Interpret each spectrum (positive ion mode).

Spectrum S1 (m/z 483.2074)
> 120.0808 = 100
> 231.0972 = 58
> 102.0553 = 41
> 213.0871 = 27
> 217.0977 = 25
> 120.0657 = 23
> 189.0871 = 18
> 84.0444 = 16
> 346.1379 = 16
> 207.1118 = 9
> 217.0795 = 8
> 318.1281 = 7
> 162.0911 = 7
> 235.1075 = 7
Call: Small ions: 120.0808 C8H10N+, 120.0657 C4H10NO3+, 102.0553 C4H8NO2+, 84.0444 C4H6NO+. RT = 0.6 min

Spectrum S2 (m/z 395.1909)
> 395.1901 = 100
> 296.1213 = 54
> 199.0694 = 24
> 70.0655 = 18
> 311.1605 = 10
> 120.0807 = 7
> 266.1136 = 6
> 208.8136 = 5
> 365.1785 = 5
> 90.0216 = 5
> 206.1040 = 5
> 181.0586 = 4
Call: Tentative composition C16H28N4NaO6+. Another ion of the same compound would help confirm this. (p = 0.69). RT = 0.6 min.
Peak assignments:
70.0655 C4H8N+
120.0807 C8H10N+
181.0586 C6H10N2NaO3+
199.0694 C6H12N2NaO4+ loss of C10H16N2O2
266.1136 C12H16N3O4+ loss of C4H12NNaO2
296.1213 C11H19N3NaO5+ loss of C5H9NO
311.1605 C15H23N2O5+ loss of CH5N2NaO
365.1785 C15H26N4NaO5+ loss of CH2O
395.1901 C16H28N4NaO6+ (precursor)

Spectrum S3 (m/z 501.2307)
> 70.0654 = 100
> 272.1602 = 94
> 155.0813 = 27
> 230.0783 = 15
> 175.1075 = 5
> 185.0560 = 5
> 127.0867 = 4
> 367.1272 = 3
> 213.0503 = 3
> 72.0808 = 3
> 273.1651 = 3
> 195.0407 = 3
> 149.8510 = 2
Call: Small ions: 155.0813 C7H11N2O2+, 70.0654 C4H8N+. RT = 0.6 min

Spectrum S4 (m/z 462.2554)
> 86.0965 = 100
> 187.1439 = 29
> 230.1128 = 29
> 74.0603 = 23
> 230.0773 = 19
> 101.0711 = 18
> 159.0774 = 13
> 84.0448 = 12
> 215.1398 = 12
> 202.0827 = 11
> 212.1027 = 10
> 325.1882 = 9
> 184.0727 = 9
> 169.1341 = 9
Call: Tentative composition C19H36N5O8+. (p = 0.68). RT = 0.6 min.
Peak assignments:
74.0603 C3H8NO+
84.0448 C4H6NO+
86.0965 C5H12N+
101.0711 C4H9N2O+
169.1341 C9H17N2O+
187.1439 C9H19N2O2+
202.0827 C7H12N3O4+
212.1027 C9H14N3O3+
215.1398 C10H19N2O3+
230.0773 C8H12N3O5+
230.1128 C9H16N3O4+

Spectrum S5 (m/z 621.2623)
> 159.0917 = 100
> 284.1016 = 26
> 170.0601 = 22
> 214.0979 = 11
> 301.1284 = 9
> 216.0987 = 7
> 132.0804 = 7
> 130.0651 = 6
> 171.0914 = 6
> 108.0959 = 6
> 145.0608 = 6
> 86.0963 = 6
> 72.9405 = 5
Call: Small ions: 171.0914 C11H11N2+, 159.0917 C10H11N2+, 145.0608 C5H9N2O3+, 132.0804 C9H10N+, 130.0651 C9H8N+, 86.0963 C5H12N+. RT = 0.6 min

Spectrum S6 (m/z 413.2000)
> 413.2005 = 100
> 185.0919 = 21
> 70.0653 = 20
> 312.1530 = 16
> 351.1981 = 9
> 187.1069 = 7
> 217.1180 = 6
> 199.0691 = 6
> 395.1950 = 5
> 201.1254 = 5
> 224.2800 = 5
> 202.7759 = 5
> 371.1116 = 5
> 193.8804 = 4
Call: Tentative composition C16H30N4NaO7+. (p = 0.50). RT = 0.7 min.
Peak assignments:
70.0653 C4H8N+
185.0919 C8H13N2O3+
187.1069 C8H15N2O3+
199.0691 C6H12N2NaO4+
201.1254 C12H18NaO+
217.1180 C9H17N2O4+ loss of C7H13N2NaO3
312.1530 C12H23N3NaO5+ loss of C4H7NO2
413.2005 C16H30N4NaO7+ (precursor)

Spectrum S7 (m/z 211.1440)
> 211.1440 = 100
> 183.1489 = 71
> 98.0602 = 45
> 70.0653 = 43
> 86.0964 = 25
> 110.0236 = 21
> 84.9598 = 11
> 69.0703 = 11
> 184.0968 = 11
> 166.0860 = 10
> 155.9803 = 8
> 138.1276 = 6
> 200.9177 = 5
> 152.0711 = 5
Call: Tentatively Cyclo(proline-leucine), CC(C)CC1NC(=O)C2CCCN2C1=O or a related isomer (C11H18N2O2, [M+H]+). (p = 0.56). RT = 0.7 min.
Peak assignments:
69.0703 C5H9+ loss of C6H10N2O2
70.0653 C4H8N+ loss of C7H11NO2
86.0964 C5H12N+ loss of C6H7NO2
98.0602 C5H8NO+ loss of C6H11NO
110.0236 C5H4NO2+ loss of C6H15N
138.1276 C9H16N+ loss of C2H3NO2
152.0711 C8H10NO2+ loss of C3H9N
166.0860 C9H12NO2+ loss of C2H7N
183.1489 C10H19N2O+ loss of CO
211.1440 C11H19N2O2+ (precursor)
Possible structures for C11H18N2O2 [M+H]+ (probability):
Cyclo(proline-leucine), CC(C)CC1NC(=O)C2CCCN2C1=O 34%
something else 66%

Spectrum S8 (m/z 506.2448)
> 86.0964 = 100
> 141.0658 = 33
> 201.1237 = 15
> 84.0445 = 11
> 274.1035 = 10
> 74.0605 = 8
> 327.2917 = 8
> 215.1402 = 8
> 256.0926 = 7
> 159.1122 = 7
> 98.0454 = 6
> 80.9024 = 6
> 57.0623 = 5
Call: Small ions: 141.0658 C6H9N2O2+, 86.0964 C5H12N+, 84.0445 C4H6NO+, 74.0605 C3H8NO+. RT = 0.7 min

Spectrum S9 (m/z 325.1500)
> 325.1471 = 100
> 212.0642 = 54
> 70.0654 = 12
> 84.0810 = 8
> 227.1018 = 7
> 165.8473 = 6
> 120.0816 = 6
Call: Small ions: 84.0810 C5H10N+, 70.0654 C4H8N+. RT = 0.7 min

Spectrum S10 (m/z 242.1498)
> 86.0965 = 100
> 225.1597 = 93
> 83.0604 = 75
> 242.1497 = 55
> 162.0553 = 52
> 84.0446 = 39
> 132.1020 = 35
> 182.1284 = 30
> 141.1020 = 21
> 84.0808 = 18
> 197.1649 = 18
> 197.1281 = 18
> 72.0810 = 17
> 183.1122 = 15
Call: Tentative composition C11H20N3O3+. Another ion of the same compound would help confirm this. (p = 0.51). RT = 0.8 min.
Peak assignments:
72.0810 C4H10N+ loss of C7H10N2O3
83.0604 C4H7N2+ loss of C7H13NO3
84.0446 C4H6NO+ loss of C7H14N2O2
84.0808 C5H10N+ loss of C6H10N2O3
86.0965 C5H12N+ loss of C6H8N2O3
132.1020 C6H14NO2+ loss of C5H6N2O
141.1020 C7H13N2O+ loss of C4H7NO2
182.1284 C9H16N3O+ loss of C2H4O2
183.1122 C9H15N2O2+ loss of C2H5NO
197.1281 C10H17N2O2+ loss of CH3NO
242.1497 C11H20N3O3+ (precursor)

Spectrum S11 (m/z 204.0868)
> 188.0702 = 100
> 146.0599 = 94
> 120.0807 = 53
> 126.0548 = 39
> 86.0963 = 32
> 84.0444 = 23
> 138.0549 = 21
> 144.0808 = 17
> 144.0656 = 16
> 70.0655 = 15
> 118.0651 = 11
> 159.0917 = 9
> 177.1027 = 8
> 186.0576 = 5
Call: Tentative composition C8H14NO5+. This spectrum alone may not be enough to confirm it. Some main peaks are unassigned, so the spectrum may be mixed. RT = 0.8 min

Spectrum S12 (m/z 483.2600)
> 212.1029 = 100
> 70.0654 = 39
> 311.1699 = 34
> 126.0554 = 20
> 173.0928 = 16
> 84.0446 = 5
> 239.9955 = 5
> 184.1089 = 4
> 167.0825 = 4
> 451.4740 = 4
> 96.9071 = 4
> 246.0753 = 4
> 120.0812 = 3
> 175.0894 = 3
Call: Small ions: 126.0554 C6H8NO2+, 70.0654 C4H8N+. RT = 0.8 min

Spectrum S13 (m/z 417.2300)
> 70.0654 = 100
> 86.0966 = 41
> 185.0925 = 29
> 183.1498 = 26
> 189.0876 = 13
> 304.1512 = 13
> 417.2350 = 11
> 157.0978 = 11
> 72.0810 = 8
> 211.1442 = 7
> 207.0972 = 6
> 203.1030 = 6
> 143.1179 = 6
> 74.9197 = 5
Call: Small ions: 143.1179 C7H15N2O+, 86.0966 C5H12N+, 72.0810 C4H10N+, 70.0654 C4H8N+. RT = 0.8 min

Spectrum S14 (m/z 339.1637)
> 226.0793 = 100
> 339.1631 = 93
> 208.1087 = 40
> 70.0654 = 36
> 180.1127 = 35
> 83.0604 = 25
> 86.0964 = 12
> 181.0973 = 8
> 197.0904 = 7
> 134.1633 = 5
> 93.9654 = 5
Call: Small ions: 86.0964 C5H12N+, 83.0604 C4H7N2+, 70.0654 C4H8N+. RT = 0.9 min

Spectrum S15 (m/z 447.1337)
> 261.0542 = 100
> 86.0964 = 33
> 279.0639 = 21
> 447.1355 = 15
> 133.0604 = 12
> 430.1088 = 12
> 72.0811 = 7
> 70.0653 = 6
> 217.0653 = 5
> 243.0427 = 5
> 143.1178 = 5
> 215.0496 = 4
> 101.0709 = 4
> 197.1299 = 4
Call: Candidate ion formulas, none certain: C28H19N2O4+ (88% of fragment height). Under C28H19N2O4+: main product ions: 430.1088 C28H16NO4+, 279.0639 C17H11O4+, 261.0542 C17H9O3+, 217.0653 C16H9O+. RT = 0.9 min

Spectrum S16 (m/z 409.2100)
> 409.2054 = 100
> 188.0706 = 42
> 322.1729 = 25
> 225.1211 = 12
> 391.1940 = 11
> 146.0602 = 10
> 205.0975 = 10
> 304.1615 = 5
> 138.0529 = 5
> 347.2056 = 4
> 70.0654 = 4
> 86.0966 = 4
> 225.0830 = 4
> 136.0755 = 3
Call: Small ions: 136.0755 C8H10NO+, 86.0966 C5H12N+, 70.0654 C4H8N+. RT = 0.9 min

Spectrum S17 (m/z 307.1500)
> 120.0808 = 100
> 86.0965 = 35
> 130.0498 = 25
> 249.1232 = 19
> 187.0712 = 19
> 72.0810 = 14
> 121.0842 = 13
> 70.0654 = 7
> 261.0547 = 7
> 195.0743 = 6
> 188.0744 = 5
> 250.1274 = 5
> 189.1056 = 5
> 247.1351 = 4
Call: Small ions: 130.0498 C5H8NO3+, 86.0965 C5H12N+, 72.0810 C4H10N+, 70.0654 C4H8N+. Candidate ion formulas, none certain: C12H23N2O7+ (66% of fragment height). RT = 0.9 min

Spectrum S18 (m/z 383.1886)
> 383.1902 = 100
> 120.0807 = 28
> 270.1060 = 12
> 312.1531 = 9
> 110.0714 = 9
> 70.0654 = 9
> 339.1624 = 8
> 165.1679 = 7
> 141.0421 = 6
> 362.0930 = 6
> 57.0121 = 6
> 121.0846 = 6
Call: Small ions: 120.0807 C8H10N+, 110.0714 C5H8N3+, 70.0654 C4H8N+. RT = 0.9 min

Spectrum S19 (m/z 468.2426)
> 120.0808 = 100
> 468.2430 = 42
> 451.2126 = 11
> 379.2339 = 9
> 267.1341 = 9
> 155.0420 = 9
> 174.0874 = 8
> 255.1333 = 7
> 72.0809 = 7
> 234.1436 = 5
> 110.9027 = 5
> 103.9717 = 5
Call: Small ions: 120.0808 C8H10N+, 72.0809 C4H10N+. RT = 0.9 min

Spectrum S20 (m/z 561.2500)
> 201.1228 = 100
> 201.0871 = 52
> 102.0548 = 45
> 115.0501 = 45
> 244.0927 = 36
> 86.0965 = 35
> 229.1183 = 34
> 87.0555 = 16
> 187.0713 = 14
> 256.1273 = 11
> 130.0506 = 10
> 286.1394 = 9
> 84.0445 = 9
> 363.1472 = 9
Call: Small ions: 115.0501 C4H7N2O2+, 102.0548 C4H8NO2+, 87.0555 C3H7N2O+, 86.0965 C5H12N+, 84.0445 C4H6NO+. RT = 0.9 min

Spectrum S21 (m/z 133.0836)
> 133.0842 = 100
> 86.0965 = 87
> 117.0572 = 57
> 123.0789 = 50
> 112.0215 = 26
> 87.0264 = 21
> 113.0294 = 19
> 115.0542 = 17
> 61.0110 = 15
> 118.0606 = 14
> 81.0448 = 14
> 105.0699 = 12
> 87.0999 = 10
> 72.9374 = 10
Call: Not annotated. RT = 1.0 min

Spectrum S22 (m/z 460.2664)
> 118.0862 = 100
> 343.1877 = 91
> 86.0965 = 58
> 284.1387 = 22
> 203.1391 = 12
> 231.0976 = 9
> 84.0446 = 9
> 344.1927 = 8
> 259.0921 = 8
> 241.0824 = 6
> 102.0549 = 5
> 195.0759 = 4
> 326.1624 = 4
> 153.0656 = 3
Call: Small ions: 118.0862 C5H12NO2+, 102.0549 C4H8NO2+, 86.0965 C5H12N+, 84.0446 C4H6NO+. RT = 1.0 min

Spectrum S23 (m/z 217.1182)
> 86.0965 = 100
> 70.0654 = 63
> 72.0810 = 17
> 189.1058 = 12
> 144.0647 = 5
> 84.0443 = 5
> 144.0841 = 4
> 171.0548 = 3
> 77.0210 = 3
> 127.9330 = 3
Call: Tentatively prolylthreonine, CC(O)C(NC(=O)C1CCCN1)C(=O)O or a related isomer (C9H16N2O4, [M+H]+). (p = 0.70). RT = 1.0 min.
Peak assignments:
70.0654 C4H8N+ loss of C5H9NO4
72.0810 C4H10N+ loss of C5H7NO4
84.0443 C4H6NO+ loss of C5H11NO3
86.0965 C5H12N+ loss of C4H5NO4
144.0647 C6H10NO3+ loss of C3H7NO
Possible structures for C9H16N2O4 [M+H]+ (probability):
prolylthreonine, CC(O)C(NC(=O)C1CCCN1)C(=O)O 70%
something else 30%

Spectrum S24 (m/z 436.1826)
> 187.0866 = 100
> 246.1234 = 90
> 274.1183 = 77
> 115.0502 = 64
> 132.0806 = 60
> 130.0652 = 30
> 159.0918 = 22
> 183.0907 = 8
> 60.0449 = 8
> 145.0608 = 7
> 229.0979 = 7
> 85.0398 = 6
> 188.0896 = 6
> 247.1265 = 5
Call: Tentative composition C19H26N5O7+. (p = 0.56). RT = 1.0 min.
Peak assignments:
60.0449 C2H6NO+
85.0398 C3H5N2O+
115.0502 C4H7N2O2+
130.0652 C9H8N+
132.0806 C9H10N+
145.0608 C5H9N2O3+
159.0918 C10H11N2+
183.0907 C12H11N2+
187.0866 C11H11N2O+
229.0979 C13H13N2O2+
246.1234 C13H16N3O2+ loss of C6H10N2O5
274.1183 C14H16N3O3+ loss of C5H10N2O4

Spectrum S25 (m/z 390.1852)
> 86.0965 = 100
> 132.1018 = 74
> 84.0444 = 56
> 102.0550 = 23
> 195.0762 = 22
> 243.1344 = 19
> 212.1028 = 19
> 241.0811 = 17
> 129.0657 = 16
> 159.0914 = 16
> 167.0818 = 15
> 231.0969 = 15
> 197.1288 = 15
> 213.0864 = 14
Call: Tentatively Glu-Glu-Leu, CC(C)CC(NC(=O)C(CCC(=O)O)NC(=O)C(N)CCC(=O)O)C(=O)O or a related isomer (C16H27N3O8, [M+H]+). (p = 0.52). RT = 1.0 min.
Peak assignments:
84.0444 C4H6NO+
86.0965 C5H12N+
102.0550 C4H8NO2+
129.0657 C5H9N2O2+
132.1018 C6H14NO2+
159.0914 C10H11N2+
167.0818 C8H11N2O2+
195.0762 C9H11N2O3+ loss of C7H17NO5
197.1288 C10H17N2O2+ loss of C6H11NO6
212.1028 C9H14N3O3+ loss of C7H14O5
213.0864 C9H13N2O4+ loss of C7H15NO4
231.0969 C9H15N2O5+ loss of C7H13NO3
241.0811 C10H13N2O5+ loss of C6H15NO3
243.1344 C11H19N2O4+ loss of C5H9NO4
Possible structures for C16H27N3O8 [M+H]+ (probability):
Glu-Glu-Leu, CC(C)CC(NC(=O)C(CCC(=O)O)NC(=O)C(N)CCC(=O)O)C(=O)O 34%
Glu-Glu-Ile, CCC(C)C(NC(=O)C(CCC(=O)O)NC(=O)C(N)CCC(=O)O)C(=O)O 10%
something else 56%

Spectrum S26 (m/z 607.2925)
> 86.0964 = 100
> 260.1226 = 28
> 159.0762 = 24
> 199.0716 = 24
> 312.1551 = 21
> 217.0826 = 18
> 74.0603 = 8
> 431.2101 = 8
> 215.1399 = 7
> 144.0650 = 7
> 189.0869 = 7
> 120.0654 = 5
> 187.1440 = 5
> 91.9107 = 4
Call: Small ions: 159.0762 C6H11N2O3+, 144.0650 C6H10NO3+, 86.0964 C5H12N+, 74.0603 C3H8NO+. Candidate ion formulas, none certain: C24H43N6O12+ (83% of fragment height). RT = 1.1 min

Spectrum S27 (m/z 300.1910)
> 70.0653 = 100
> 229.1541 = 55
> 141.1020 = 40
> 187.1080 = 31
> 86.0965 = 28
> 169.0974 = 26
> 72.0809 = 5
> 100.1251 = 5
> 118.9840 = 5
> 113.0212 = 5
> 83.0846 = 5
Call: Tentatively Ala-Pro-Ile, CCC(C)C(NC(=O)C1CCCN1C(=O)C(C)N)C(=O)O or a related isomer (C14H25N3O4, [M+H]+). (p = 0.51). RT = 1.1 min.
Peak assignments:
70.0653 C4H8N+
72.0809 C4H10N+
83.0846 C6H11+
86.0965 C5H12N+
141.1020 C7H13N2O+ loss of C7H13NO3
169.0974 C8H13N2O2+ loss of C6H13NO2
187.1080 C8H15N2O3+ loss of C6H11NO
229.1541 C11H21N2O3+ loss of C3H5NO

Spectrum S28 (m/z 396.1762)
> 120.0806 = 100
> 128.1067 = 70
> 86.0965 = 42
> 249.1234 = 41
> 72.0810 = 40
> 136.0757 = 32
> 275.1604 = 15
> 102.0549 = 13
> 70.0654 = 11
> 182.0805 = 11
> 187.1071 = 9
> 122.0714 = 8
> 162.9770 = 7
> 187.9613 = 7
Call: Tentative composition C18H26N3O7+. This spectrum alone may not be enough to confirm it. (p = 0.59). RT = 1.1 min.
Peak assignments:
70.0654 C4H8N+
72.0810 C4H10N+
86.0965 C5H12N+
102.0549 C4H8NO2+
120.0806 C8H10N+
122.0714 C6H8N3+
128.1067 C7H14NO+
136.0757 C8H10NO+
182.0805 C9H12NO3+
187.1071 C8H15N2O3+
249.1234 C13H17N2O3+ loss of C5H9NO4
275.1604 C12H23N2O5+ loss of C6H3NO2
Possible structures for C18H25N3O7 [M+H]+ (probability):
Glu-Thr-Phe, CC(O)C(NC(=O)C(N)CCC(=O)O)C(=O)NC(Cc1ccccc1)C(=O)O 26%
something else 74%

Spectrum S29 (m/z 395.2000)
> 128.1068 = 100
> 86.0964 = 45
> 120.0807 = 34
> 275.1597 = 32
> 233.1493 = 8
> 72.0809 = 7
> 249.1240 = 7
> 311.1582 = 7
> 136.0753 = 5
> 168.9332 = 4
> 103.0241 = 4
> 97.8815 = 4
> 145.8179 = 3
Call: Small ions: 136.0753 C8H10NO+, 128.1068 C7H14NO+, 120.0807 C8H10N+, 86.0964 C5H12N+, 72.0809 C4H10N+. Candidate ion formulas, none certain: C20H31N2O4S+ (73% of fragment height). RT = 1.2 min

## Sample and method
Organism: Mus musculus
Acquired on: Q Exactive
Extract: methanol-water (1:1)
Latitude and longitude as deposited: 42.06 N, 87.67 W
Strain: C57BL/6N
Treatment: MV
Time: necropsy
Method: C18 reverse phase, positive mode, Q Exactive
Sleep: sleep deprivation
Material: stool
Dataset: ONR Primary - Stool
Repository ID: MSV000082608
